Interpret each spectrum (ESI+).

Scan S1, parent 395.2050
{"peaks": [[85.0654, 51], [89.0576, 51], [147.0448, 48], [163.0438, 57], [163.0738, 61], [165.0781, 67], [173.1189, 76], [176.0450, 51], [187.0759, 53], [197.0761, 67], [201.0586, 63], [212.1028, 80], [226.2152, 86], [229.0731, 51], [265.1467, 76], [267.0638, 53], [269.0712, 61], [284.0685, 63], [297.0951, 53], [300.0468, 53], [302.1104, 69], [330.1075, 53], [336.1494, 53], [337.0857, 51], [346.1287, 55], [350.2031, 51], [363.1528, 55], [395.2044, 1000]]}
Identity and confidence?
Composition C19H32NaO7+; not identified further. This ion alone may not settle the call. Retention time: 179 s.

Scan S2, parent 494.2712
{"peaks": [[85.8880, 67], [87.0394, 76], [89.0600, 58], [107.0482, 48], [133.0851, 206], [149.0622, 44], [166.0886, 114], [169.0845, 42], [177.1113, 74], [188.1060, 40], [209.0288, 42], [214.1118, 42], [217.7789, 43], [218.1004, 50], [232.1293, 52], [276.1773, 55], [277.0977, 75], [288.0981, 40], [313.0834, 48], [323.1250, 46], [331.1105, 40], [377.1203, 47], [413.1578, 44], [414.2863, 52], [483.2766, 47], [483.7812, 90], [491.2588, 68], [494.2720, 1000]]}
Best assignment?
Best ion formula, uncertain: C24H41NNaO8+. This ion alone may not settle the call. Retention time: 195 s.

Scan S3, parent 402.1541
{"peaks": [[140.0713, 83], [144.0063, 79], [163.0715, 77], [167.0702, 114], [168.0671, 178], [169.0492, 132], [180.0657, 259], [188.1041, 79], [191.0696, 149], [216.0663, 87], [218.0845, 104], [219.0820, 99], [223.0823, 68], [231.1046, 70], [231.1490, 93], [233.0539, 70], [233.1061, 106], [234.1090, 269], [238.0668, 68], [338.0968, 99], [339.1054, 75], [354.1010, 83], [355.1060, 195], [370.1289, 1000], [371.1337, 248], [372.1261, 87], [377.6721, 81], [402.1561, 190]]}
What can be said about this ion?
Best ion formula, uncertain: C21H24NO7+. (p = 0.61). Retention time: 185 s.
Ranked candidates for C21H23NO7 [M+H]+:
COC(=O)c1cc(OC)c(OC)cc1Oc1c(OC)ccc2c1C(=O)N(C)CC2, p=0.15
COC(=O)c1ccc(OC)c(OC)c1Oc1c(OC)ccc2c1C(=O)N(C)CC2, p=0.13
none of these, p=0.72
Peak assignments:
402.1561 C21H24NO7+ precursor
370.1289 C20H20NO6+ (CH4O lost)
355.1060 C19H17NO6+•
216.0663 C12H10NO3+
191.0696 C11H11O3+
180.0657 C9H10NO3+
169.0492 C8H9O4+
167.0702 C9H11O3+
140.0713 C7H10NO2+

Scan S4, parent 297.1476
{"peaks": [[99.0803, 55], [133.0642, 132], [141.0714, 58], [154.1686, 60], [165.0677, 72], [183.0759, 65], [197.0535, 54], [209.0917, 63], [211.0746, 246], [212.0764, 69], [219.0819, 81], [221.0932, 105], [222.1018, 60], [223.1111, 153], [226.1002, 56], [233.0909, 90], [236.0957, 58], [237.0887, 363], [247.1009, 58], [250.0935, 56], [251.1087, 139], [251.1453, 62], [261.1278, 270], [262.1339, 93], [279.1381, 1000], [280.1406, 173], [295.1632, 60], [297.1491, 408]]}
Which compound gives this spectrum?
Composition C19H21O3+; not identified further. This scan alone may not settle the call. (p = 0.96). Retention time: 184 s.
Ranked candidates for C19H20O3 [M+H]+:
1,7-bis(4-hydroxyphenyl)-6-hepten-3-one, O=C(CCC=Cc1ccc(O)cc1)CCc1ccc(O)cc1, p=0.13
none of these, p=0.87
Peak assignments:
297.1491 C19H21O3+ precursor
279.1381 C19H19O2+ (H2O lost)
261.1278 C19H17O+ (2 H2O lost)
223.1111 C16H15O+ (C3H6O2 lost)
211.0746 C14H11O2+ (C5H10O lost)
133.0642 C9H9O+
99.0803 C6H11O+

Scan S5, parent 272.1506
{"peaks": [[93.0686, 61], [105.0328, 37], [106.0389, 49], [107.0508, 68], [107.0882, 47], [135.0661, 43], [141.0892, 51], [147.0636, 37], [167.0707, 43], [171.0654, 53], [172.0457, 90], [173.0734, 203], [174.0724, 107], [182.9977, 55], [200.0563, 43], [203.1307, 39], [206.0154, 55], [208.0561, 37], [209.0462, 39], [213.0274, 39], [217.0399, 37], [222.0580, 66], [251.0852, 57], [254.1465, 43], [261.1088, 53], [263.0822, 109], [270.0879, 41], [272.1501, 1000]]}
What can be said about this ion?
Best ion formula, uncertain: C14H18N5O+. This scan alone may not settle the call. Retention time: 180 s.

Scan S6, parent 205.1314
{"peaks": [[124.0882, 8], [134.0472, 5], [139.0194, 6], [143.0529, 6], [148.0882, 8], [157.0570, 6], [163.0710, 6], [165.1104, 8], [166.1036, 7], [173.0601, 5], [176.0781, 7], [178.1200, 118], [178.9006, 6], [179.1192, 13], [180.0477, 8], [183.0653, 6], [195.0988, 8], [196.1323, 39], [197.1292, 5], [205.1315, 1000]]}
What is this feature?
Composition C10H18N2NaO+; not identified further. This scan alone may not settle the call. (p = 0.92). Retention time: 185 s.
Peak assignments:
205.1315 C10H18N2NaO+ precursor
178.1200 C9H17NNaO+ (HCN lost)

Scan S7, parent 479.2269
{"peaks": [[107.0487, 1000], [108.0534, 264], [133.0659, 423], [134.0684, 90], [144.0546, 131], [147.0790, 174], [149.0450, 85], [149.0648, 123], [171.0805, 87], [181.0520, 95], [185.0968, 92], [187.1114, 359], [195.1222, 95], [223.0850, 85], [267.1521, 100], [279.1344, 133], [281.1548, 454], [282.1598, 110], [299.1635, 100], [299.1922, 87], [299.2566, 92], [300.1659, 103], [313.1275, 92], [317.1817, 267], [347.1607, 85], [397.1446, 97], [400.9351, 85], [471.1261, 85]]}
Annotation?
C25H35O9+; most likely C25H34O9 as [M+H]+. No structure assigned. Retention time: 182 s.

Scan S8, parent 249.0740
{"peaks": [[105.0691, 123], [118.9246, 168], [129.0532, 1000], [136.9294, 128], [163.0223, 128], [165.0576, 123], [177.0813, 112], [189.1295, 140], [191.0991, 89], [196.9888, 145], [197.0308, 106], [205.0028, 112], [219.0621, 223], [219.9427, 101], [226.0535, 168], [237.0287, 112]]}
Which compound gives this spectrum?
Losses from the precursor: CH2O to 219.0621. By mass alone: 105.0691 C8H9+. Formula: undetermined. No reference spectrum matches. Retention time: 199 s.

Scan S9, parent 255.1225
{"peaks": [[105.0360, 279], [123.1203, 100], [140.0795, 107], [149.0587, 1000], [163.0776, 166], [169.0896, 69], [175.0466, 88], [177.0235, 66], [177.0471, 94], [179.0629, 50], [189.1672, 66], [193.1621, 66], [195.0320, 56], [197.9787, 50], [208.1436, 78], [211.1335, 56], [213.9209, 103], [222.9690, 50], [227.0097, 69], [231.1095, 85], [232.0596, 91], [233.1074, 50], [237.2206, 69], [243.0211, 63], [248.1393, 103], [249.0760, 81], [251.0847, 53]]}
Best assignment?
C13H19O5+; most likely C13H18O5 as [M+H]+. No structure assigned. This scan alone may not settle the call. (p = 0.75). Retention time: 199 s.
Ranked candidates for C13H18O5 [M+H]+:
2-[2-(2-hydroxyethoxy)ethoxy]ethyl benzoate, O=C(OCCOCCOCCO)c1ccccc1, p=0.21
CCOC1OC=C(C(=O)OC)C2CC=C(CO)C12, p=0.03
none of these, p=0.76
Peak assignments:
211.1335 C12H19O3+ (CO2 lost)
149.0587 C9H9O2+

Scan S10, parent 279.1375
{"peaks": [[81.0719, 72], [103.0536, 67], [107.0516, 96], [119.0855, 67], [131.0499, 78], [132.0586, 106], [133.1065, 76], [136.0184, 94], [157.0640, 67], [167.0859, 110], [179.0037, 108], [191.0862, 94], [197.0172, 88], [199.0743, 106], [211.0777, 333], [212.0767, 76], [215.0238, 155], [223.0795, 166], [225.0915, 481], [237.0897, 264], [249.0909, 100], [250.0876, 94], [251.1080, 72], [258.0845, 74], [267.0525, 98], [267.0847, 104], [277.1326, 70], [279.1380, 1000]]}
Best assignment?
Best ion formula, uncertain: C19H19O2+. Retention time: 190 s.

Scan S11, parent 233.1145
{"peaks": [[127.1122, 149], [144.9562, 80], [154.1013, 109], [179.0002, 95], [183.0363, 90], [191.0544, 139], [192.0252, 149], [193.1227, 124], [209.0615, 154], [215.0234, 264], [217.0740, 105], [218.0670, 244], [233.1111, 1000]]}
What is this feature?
Best ion formula, uncertain: C12H18NaO3+. This scan alone may not settle the call. Retention time: 186 s.

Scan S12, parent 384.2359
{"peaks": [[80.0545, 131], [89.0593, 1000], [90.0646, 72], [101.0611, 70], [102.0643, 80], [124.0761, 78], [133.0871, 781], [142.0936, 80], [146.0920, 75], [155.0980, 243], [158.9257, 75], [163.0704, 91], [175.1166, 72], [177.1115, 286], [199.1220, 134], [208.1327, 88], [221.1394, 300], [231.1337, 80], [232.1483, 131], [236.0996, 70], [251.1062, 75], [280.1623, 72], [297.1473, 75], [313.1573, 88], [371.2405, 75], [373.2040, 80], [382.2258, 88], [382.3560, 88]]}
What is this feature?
Best ion formula, uncertain: C20H34NO6+. This scan alone may not settle the call. (p = 0.83). Retention time: 184 s.
Peak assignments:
221.1394 C13H19NO2+•
208.1327 C12H18NO2+
177.1115 C8H17O4+
124.0761 C7H10NO+
89.0593 C4H9O2+

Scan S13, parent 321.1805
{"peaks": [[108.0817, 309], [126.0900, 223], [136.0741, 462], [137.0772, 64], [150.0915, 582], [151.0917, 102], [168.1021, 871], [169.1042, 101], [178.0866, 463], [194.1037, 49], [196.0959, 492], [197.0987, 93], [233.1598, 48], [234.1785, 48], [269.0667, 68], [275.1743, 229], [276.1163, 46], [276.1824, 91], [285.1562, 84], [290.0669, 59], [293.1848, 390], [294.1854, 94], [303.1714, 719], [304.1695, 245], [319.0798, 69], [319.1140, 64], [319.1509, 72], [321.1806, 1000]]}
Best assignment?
C17H25N2O4+; most likely C17H24N2O4 as [M+H]+. No structure assigned. (p = 0.88). Retention time: 199 s.
Peak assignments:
321.1806 C17H25N2O4+ precursor
303.1714 C17H23N2O3+ (H2O lost)
293.1848 C16H25N2O3+ (CO lost)
276.1824 C16H24N2O2+•
275.1743 C16H23N2O2+ (CH2O2 lost)
196.0959 C10H14NO3+
178.0866 C10H12NO2+
168.1021 C9H14NO2+
150.0915 C9H12NO+

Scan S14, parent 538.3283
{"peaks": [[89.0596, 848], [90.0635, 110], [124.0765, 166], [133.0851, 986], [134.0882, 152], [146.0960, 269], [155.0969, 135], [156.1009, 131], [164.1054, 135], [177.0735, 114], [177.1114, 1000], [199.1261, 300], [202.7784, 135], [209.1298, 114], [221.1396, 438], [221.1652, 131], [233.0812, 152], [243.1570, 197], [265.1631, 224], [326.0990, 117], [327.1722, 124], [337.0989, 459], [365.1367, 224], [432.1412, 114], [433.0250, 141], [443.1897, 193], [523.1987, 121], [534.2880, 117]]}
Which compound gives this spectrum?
By mass alone: 146.0960 C10H12N+, 89.0596 C4H9O2+. Commonly read as 89.0596 (polyethylene glycol unit), though other structures fit. Formula: undetermined. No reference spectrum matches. Retention time: 202 s.

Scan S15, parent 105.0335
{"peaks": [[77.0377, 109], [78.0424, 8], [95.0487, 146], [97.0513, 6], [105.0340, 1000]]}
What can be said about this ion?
Composition C7H5O+; not identified further. This scan alone may not settle the call. Retention time: 188 s.

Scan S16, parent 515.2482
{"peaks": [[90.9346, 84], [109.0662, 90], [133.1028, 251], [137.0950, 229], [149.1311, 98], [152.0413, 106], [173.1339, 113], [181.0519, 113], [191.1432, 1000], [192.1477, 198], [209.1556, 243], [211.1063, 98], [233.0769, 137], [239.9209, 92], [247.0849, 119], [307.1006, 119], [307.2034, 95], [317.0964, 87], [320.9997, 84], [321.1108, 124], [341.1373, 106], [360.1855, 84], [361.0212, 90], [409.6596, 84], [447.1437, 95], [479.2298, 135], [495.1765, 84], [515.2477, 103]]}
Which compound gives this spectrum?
Best ion formula, uncertain: C25H39O11+. This scan alone may not settle the call. Retention time: 191 s.

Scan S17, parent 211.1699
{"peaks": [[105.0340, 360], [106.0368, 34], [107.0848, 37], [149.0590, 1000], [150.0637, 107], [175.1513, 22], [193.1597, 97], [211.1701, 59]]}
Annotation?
Composition C13H23O2+; not identified further. This scan alone may not settle the call. Some main peaks are unassigned, so the spectrum may be mixed. Retention time: 192 s.

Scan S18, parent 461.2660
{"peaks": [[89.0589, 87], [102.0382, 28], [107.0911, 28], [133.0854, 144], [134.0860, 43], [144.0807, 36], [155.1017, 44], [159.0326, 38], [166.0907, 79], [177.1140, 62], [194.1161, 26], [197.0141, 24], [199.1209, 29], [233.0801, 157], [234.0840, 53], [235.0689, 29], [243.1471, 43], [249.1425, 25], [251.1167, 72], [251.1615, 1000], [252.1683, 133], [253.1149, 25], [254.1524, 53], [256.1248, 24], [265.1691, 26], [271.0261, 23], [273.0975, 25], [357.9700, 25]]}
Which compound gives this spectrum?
Best ion formula, uncertain: C25H37N2O6+. This scan alone may not settle the call. Retention time: 193 s.

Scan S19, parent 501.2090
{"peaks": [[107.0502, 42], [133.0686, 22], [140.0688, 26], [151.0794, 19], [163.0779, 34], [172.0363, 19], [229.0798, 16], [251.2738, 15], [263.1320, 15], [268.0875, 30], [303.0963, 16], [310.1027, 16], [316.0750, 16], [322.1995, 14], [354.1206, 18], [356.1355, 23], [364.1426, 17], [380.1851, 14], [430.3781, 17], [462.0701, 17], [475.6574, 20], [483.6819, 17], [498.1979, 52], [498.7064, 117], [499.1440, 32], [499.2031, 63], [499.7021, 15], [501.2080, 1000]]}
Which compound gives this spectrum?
Best ion formula, uncertain: C25H34NaO9+. This scan alone may not settle the call. Retention time: 181 s.

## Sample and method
Organism: Homo sapiens
Acquired on: maXis
Preparation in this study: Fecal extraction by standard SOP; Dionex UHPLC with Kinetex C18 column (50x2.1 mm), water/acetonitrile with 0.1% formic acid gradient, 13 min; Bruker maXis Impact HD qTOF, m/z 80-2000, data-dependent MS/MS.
Material: feces
Title: Danone fermentation study
Accession: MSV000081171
